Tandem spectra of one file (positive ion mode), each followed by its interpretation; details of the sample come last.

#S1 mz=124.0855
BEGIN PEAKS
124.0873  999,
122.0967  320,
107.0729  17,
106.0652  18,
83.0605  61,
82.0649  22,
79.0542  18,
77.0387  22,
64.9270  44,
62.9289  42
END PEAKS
Small ions: 83.0605 C4H7N2+, 82.0649 C5H8N+, 79.0542 C6H7+, 77.0387 C6H5+. No formula scored well. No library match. Observed at 22.5 min.

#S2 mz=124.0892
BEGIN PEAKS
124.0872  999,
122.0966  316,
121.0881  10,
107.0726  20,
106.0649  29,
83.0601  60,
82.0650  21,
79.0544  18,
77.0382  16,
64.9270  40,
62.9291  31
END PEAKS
Small ions: 79.0544 C6H7+. No formula scored well. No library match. Observed at 22.4 min.

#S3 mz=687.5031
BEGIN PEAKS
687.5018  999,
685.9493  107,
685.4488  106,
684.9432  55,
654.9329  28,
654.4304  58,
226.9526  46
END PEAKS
Likely inorganic or metal-containing ion. Observed at 22.3 min.

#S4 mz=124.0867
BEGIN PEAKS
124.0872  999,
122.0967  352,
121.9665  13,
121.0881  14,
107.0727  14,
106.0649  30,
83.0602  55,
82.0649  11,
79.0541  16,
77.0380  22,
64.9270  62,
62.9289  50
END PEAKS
Ion formula probably C6H10N3+. The call may need more than this one scan. Observed at 22.8 min.

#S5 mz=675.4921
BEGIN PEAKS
675.4922  999 <C37H68N2NaO7+ (precursor)>,
658.4857  8 <C37H67N2NaO6+•>,
657.4807  12 <C37H66N2NaO6+ (H2O lost)>,
589.4650  10,
588.4597  23,
570.4478  6 <C34H61NNaO4+ (C3H7NO3 lost)>,
436.2887  8,
435.2838  32,
128.0322  8 <C3H7NNaO3+>
END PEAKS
[M+Na]+ of C37H68N2O7; a weak lead is CC(C)CCCCCCCC=CCCC(=O)OC(CCCCCCCCCCCC(C)C)CC(=O)NCC(=O)NC(CO)C(=O)O or something close to it. Observed at 22.7 min.
Chance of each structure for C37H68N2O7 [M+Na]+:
CC(C)CCCCCCCC=CCCC(=O)OC(CCCCCCCCCCCC(C)C)CC(=O)NCC(=O)NC(CO)C(=O)O: 0.38
CCCCCC=CCCCCCCCC(=O)OC(CCCCCCCC)CCCCCCCC(=O)NCC(=O)NC(CO)C(=O)O: 0.13
CCCCCC=CCCCCCCCC(=O)OC(CCCCCCC)CCCCCCCCC(=O)NCC(=O)NC(CO)C(=O)O (in silico): 0.03
other: 0.46

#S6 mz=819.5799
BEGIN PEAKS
819.5803  999 <C42H84NaO13+ (precursor)>,
705.4376  15 <C34H66NaO13+ (C8H18 lost)>,
684.4617  39,
683.4579  91 <C34H67O13+ (C8H17Na lost)>,
226.9523  24
END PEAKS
Ion C42H84NaO13+, likely [M+Na]+ of C42H84O13; structure open. Another ion of the same compound would help confirm this. Observed at 22.5 min.

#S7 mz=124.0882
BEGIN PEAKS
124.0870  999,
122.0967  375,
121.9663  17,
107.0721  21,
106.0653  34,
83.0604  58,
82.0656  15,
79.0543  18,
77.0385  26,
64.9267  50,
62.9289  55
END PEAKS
Small ions: 83.0604 C4H7N2+, 77.0385 C6H5+. No formula scored well. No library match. Observed at 22.6 min.

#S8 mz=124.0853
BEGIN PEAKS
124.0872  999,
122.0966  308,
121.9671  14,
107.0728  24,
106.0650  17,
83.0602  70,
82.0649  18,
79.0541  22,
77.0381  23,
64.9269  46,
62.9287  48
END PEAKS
Small ions: 83.0602 C4H7N2+, 82.0649 C5H8N+, 79.0541 C6H7+, 77.0381 C6H5+. No formula scored well. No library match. Observed at 22.4 min.

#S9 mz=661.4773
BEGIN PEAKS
661.4766  999 <C36H66N2NaO7+ (precursor)>,
643.4647  12 <C36H64N2NaO6+ (H2O lost)>,
574.4451  20,
421.2675  32,
128.0315  7 <C3H7NNaO3+>
END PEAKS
[M+Na]+ of C36H66N2O7; a weak lead is CCCCC=CCCCCCCCC(=O)OC(CCCCCCCC)CCCCCCCC(=O)NCC(=O)NC(CO)C(=O)O or something close to it. Another ion of the same compound would help confirm this. Observed at 22.4 min.

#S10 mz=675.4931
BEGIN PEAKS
675.4918  999 <C37H68N2NaO7+ (precursor)>,
657.4803  12 <C37H66N2NaO6+ (H2O lost)>,
589.4615  7,
588.4599  22,
570.4492  6,
436.2866  7,
435.2827  29 <C22H40N2NaO5+>,
128.0320  6 <C3H7NNaO3+>
END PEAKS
[M+Na]+ of C37H68N2O7; a weak lead is CC(C)CCCCCCCC=CCCC(=O)OC(CCCCCCCCCCCC(C)C)CC(=O)NCC(=O)NC(CO)C(=O)O or something close to it. Observed at 22.8 min.
Chance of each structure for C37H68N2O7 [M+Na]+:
CC(C)CCCCCCCC=CCCC(=O)OC(CCCCCCCCCCCC(C)C)CC(=O)NCC(=O)NC(CO)C(=O)O: 0.38
CCCCCC=CCCCCCCCC(=O)OC(CCCCCCCC)CCCCCCCC(=O)NCC(=O)NC(CO)C(=O)O: 0.13
CCCCCC=CCCCCCCCC(=O)OC(CCCCCCC)CCCCCCCCC(=O)NCC(=O)NC(CO)C(=O)O (in silico): 0.03
other: 0.46

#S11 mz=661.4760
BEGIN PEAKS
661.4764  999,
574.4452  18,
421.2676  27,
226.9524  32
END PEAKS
Ion formula probably C36H66N2NaO7+. Observed at 22.3 min.
Chance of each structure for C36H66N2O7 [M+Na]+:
CC(C)CCCCCCCC=CCCC(=O)OC(CCCCCCCCCCC(C)C)CC(=O)NCC(=O)NC(CO)C(=O)O: 0.35
other: 0.65

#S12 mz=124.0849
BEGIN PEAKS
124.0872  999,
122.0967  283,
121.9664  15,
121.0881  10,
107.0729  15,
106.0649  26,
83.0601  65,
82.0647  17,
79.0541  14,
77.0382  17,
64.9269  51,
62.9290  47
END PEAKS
Small ions: 83.0601 C4H7N2+, 82.0647 C5H8N+, 77.0382 C6H5+. No formula scored well. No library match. Observed at 22.7 min.

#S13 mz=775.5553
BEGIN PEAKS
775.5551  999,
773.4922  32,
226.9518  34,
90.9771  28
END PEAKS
Ion formula probably C40H80NaO12+. Another ion of the same compound would help confirm this. Observed at 22.4 min.

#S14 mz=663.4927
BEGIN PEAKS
663.4924  999 <C36H68N2NaO7+ (precursor)>,
645.4814  14 <C36H66N2NaO6+ (H2O lost)>,
633.4280  10,
577.4663  13,
576.4614  19,
435.2860  8,
421.2687  22 <C21H38N2NaO5+>,
226.9521  8,
128.0318  7 <C3H7NNaO3+>
END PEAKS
[M+Na]+ of C36H68N2O7; a weak lead is Topostin D (D640), CCCCCCCCCCCCCC(CC(=O)NCC(=O)NC(CO)C(=O)O)OC(=O)CCCCCCCCCCCC(C)C or something close to it. Observed at 23.2 min.
Chance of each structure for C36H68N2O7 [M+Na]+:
CC(C)CCCCCCCCCCCC(=O)OC(CCCCCCCCCCC(C)C)CC(=O)NCC(=O)NC(CO)C(=O)O: 0.30
Topostin D (D640), CCCCCCCCCCCCCC(CC(=O)NCC(=O)NC(CO)C(=O)O)OC(=O)CCCCCCCCCCCC(C)C: 0.11
NAGlySer 15:0/16:0, CCCCCCCCCCCCCCC(=O)OC(CCCCCCCC)CCCCCCC(=O)NCC(=O)NC(CO)C(=O)O: 0.04
CC(C)CCCCCCCCCCCC(CC(=O)NCC(=O)NC(CO)C(=O)O)OC(=O)CCCCCCCCCCC(C)C (in silico): 0.03
other: 0.52

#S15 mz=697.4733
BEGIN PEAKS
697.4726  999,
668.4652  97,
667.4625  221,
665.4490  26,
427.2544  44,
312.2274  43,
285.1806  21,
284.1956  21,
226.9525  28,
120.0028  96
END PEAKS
Losses from the precursor: CH2O to 667.4625, CH4O to 665.4490. No formula scored well. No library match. Observed at 22.7 min.

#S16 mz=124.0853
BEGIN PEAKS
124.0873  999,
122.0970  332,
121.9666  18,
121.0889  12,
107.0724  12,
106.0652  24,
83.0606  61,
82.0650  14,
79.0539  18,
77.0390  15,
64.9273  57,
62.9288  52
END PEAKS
Small ions: 83.0606 C4H7N2+, 79.0539 C6H7+. No formula scored well. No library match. Observed at 22.9 min.

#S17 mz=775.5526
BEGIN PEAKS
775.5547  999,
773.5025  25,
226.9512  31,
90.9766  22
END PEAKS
Ion formula probably C40H80NaO12+. Another ion of the same compound would help confirm this. Observed at 22.4 min.

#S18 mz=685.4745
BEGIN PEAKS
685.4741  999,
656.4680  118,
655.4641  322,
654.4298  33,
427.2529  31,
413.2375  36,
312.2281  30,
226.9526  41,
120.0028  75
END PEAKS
Losses from the precursor: CH2O to 655.4641, CH5N to 654.4298. No formula scored well. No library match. Observed at 23.0 min.

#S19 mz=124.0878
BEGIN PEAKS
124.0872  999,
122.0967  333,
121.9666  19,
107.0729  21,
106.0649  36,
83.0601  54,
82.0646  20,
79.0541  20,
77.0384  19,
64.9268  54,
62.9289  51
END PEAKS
Ion formula probably C6H10N3+. Observed at 22.8 min.

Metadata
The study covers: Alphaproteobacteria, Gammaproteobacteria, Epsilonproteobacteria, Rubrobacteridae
Acquired on: maXis
Sample metadata: method: C18 reversed phase, positive ESI, maXis QToF; extract: acetone extract of biomass; material: bacterial cells
Data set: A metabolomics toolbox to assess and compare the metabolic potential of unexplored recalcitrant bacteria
